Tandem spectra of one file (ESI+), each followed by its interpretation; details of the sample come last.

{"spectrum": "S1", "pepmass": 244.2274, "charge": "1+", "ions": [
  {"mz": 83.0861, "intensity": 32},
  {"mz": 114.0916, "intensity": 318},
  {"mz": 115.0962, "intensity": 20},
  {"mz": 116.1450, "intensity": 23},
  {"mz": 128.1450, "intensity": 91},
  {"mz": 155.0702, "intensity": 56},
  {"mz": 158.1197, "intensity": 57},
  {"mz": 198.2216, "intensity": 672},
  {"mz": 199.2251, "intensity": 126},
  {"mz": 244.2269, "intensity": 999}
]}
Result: Likely formula C14H29NO2 ([M+H]+, ion C14H30NO2+). Class: Carboxylic acids and derivatives. This scan alone may not settle the call. Estimated probability 0.84. It comes off at 212 s.
Peaks: 244.2269 C14H30NO2+ (precursor); 198.2216 C13H28N+ (loss of CH2O2); 158.1197 C8H16NO2+ (loss of C6H14); 128.1450 C8H18N+ (loss of C6H12O2); 114.0916 C6H12NO+ (loss of C8H18O); 83.0861 C6H11+ (loss of C8H19NO2)

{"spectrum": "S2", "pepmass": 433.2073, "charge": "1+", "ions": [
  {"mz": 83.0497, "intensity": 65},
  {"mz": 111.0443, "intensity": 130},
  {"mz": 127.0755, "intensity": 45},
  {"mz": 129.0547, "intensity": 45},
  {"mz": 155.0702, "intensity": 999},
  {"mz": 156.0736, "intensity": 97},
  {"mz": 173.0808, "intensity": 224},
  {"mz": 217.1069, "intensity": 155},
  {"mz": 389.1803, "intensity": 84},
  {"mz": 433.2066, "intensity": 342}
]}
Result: [M+H]+ of C20H32O10; best candidate, uncertain: 1,4,7,14,17,20-hexaoxacyclohexacosane-8,13,21,26-tetrone, O=C1CCCCC(=O)OCCOCCOC(=O)CCCCC(=O)OCCOCCO1. Estimated probability 0.67. It comes off at 213 s.
Peaks: 433.2066 C20H33O10+ (precursor); 389.1803 C18H29O9+ (loss of C2H4O); 217.1069 C10H17O5+; 173.0808 C8H13O4+; 155.0702 C8H11O3+; 129.0547 C6H9O3+; 127.0755 C7H11O2+; 111.0443 C6H7O2+; 83.0497 C5H7O+
Chance of each structure for C20H32O10 [M+H]+: 67% 1,4,7,14,17,20-hexaoxacyclohexacosane-8,13,21,26-tetrone, O=C1CCCCC(=O)OCCOCCOC(=O)CCCCC(=O)OCCOCCO1; 33% none of these

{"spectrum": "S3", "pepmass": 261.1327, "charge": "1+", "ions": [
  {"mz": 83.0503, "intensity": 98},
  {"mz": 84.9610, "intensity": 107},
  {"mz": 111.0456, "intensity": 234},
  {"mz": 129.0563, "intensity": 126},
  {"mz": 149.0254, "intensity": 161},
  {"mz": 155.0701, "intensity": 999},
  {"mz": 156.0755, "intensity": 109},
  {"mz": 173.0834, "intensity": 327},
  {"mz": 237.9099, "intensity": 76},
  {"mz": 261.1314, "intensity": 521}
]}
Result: Reads as magnesium adduct ion (MgC12H19N3O2+). Estimated probability 0.65. It comes off at 215 s.

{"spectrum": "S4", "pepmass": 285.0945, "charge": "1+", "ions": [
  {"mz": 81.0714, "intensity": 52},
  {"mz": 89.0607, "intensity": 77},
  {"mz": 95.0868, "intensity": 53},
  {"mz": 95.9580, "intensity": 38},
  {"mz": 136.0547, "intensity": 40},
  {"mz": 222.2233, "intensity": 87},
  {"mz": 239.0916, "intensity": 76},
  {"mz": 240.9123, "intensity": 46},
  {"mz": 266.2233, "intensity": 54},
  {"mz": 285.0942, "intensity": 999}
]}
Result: Best ion formula, uncertain: C11H18NaO7+. Another ion of the same compound would help confirm this. Estimated probability 0.89. It comes off at 215 s.
Peaks: 285.0942 C11H18NaO7+ (precursor); 239.0916 C10H16NaO5+ (loss of CH2O2); 95.0868 C7H11+ (loss of C4H7NaO7); 89.0607 C4H9O2+ (loss of C7H9NaO5); 81.0714 C6H9+

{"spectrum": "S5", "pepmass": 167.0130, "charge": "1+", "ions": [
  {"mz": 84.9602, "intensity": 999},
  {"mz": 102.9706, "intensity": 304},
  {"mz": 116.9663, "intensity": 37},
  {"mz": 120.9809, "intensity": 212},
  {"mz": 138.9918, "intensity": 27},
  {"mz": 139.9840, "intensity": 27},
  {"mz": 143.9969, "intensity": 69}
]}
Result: Reads as inorganic or metal-containing ion. Estimated probability 0.80. It comes off at 216 s.

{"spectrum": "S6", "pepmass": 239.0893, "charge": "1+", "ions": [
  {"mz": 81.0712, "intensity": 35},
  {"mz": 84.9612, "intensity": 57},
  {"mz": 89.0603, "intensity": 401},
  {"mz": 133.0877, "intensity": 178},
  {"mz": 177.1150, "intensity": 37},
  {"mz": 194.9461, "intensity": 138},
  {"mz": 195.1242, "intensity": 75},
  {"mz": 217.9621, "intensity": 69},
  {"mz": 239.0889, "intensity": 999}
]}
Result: [M+Na]+ of C10H16O5; best candidate, uncertain: Lactone G (AA-DEG), O=C1CCCCC(=O)OCCOCCO1. Another ion of the same compound would help confirm this. Estimated probability 0.58. It comes off at 216 s.
Peaks: 239.0889 C10H16NaO5+ (precursor); 133.0877 C6H13O3+ (loss of C4H3NaO2); 89.0603 C4H9O2+ (loss of C6H7NaO3); 81.0712 C6H9+ (loss of C4H7NaO5)

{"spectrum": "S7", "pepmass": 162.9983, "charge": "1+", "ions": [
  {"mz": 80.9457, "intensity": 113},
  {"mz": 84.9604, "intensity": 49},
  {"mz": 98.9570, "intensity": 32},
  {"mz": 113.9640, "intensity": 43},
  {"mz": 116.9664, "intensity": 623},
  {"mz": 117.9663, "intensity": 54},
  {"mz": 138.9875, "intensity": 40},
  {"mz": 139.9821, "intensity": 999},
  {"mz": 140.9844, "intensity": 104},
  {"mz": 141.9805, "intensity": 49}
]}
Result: Reads as inorganic or metal-containing ion. Estimated probability 0.80. It comes off at 217 s.

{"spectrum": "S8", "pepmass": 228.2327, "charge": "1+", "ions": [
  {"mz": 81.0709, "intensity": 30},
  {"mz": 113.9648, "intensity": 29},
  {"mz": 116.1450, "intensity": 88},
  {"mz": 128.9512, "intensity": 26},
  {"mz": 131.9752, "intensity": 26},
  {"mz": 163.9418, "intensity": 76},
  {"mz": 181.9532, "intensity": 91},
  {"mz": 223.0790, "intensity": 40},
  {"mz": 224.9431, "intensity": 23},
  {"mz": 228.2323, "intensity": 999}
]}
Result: Likely formula C14H29NO ([M+H]+, ion C14H30NO+). It comes off at 217 s.

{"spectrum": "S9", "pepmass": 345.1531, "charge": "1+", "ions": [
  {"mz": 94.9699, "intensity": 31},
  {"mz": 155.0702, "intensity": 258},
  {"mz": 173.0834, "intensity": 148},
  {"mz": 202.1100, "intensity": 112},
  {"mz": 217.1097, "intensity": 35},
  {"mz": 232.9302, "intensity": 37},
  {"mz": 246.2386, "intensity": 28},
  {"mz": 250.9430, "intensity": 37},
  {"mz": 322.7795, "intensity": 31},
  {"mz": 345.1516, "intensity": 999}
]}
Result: Composition C14H26NaO8+; not identified further. Another ion of the same compound would help confirm this. It comes off at 217 s.

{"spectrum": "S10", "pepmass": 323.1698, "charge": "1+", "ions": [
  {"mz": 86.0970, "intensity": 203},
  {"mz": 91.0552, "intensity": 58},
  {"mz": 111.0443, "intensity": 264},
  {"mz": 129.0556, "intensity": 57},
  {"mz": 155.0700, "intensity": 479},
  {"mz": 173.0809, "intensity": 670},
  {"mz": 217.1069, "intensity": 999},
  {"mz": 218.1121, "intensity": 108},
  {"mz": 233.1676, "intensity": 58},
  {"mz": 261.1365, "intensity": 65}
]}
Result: Low-mass fragments fit 91.0552 C7H7+, 86.0970 C5H12N+. Often a marker: 86.0970 (leucine or isoleucine immonium); isomers are possible. It comes off at 217 s.

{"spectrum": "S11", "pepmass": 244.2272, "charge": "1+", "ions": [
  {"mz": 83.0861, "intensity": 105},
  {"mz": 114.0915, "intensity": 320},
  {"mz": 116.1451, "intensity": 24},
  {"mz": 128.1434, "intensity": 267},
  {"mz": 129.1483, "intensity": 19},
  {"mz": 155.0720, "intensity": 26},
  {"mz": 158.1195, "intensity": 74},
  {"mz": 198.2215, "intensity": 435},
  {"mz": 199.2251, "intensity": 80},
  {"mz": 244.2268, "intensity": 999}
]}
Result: Likely formula C14H29NO2 ([M+H]+, ion C14H30NO2+). This scan alone may not settle the call. Estimated probability 0.92. It comes off at 218 s.
Peaks: 244.2268 C14H30NO2+ (precursor); 198.2215 C13H28N+ (loss of CH2O2); 158.1195 C8H16NO2+ (loss of C6H14); 128.1434 C8H18N+ (loss of C6H12O2); 116.1451 C7H18N+ (loss of C7H12O2); 114.0915 C6H12NO+ (loss of C8H18O); 83.0861 C6H11+ (loss of C8H19NO2)

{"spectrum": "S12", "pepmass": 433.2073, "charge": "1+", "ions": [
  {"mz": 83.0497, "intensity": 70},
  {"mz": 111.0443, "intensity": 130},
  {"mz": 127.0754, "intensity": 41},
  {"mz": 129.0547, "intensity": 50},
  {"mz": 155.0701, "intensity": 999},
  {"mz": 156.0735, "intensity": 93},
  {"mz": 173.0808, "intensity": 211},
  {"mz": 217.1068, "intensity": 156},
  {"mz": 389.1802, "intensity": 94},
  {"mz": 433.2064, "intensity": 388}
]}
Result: [M+H]+ of C20H32O10; best candidate, uncertain: 1,4,7,14,17,20-hexaoxacyclohexacosane-8,13,21,26-tetrone, O=C1CCCCC(=O)OCCOCCOC(=O)CCCCC(=O)OCCOCCO1. Estimated probability 0.67. It comes off at 218 s.
Peaks: 433.2064 C20H33O10+ (precursor); 389.1802 C18H29O9+ (loss of C2H4O); 217.1068 C10H17O5+; 173.0808 C8H13O4+; 155.0701 C8H11O3+; 129.0547 C6H9O3+; 127.0754 C7H11O2+; 111.0443 C6H7O2+; 83.0497 C5H7O+
Chance of each structure for C20H32O10 [M+H]+: 67% 1,4,7,14,17,20-hexaoxacyclohexacosane-8,13,21,26-tetrone, O=C1CCCCC(=O)OCCOCCOC(=O)CCCCC(=O)OCCOCCO1; 33% none of these

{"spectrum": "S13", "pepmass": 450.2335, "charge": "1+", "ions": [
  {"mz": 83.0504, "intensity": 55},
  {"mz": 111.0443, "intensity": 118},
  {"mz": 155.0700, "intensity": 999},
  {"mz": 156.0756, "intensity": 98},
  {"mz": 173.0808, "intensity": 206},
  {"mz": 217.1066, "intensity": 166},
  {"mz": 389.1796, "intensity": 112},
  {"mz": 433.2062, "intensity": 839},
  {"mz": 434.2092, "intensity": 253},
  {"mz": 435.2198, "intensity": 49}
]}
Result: [M+NH4]+ of C20H32O10, probably 1,4,7,14,17,20-hexaoxacyclohexacosane-8,13,21,26-tetrone, O=C1CCCCC(=O)OCCOCCOC(=O)CCCCC(=O)OCCOCCO1. Estimated probability 0.74. It comes off at 220 s.
Peaks: 433.2062 C20H33O10+ (loss of NH3); 389.1796 C18H29O9+ (loss of C2H7NO); 217.1066 C10H17O5+; 173.0808 C8H13O4+; 155.0700 C8H11O3+; 111.0443 C6H7O2+; 83.0504 C5H7O+
Chance of each structure for C20H32O10 [M+NH4]+: 74% 1,4,7,14,17,20-hexaoxacyclohexacosane-8,13,21,26-tetrone, O=C1CCCCC(=O)OCCOCCOC(=O)CCCCC(=O)OCCOCCO1; 26% none of these

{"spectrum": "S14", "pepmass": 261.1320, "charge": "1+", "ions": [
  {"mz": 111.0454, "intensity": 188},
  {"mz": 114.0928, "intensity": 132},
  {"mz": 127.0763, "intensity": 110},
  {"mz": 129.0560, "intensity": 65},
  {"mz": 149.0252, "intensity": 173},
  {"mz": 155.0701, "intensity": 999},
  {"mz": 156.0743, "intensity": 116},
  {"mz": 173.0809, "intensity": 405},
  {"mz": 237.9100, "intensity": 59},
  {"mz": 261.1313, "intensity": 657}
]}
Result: Reads as magnesium adduct ion (MgC12H19N3O2+). Estimated probability 0.65. It comes off at 220 s.

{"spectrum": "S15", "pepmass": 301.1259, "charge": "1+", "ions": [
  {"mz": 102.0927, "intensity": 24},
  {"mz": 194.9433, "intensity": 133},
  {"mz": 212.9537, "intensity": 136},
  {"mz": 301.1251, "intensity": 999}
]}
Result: Best ion formula, uncertain: C12H22NaO7+. Another ion of the same compound would help confirm this. It comes off at 220 s.

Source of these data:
Organism or sample type: Homo sapiens
MS platform: Q Exactive
Study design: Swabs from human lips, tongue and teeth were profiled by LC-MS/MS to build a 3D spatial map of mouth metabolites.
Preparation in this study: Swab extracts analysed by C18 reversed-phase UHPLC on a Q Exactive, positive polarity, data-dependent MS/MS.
Material: mouth swab
Method: C18 RP-UHPLC, Q Exactive, positive mode
Project: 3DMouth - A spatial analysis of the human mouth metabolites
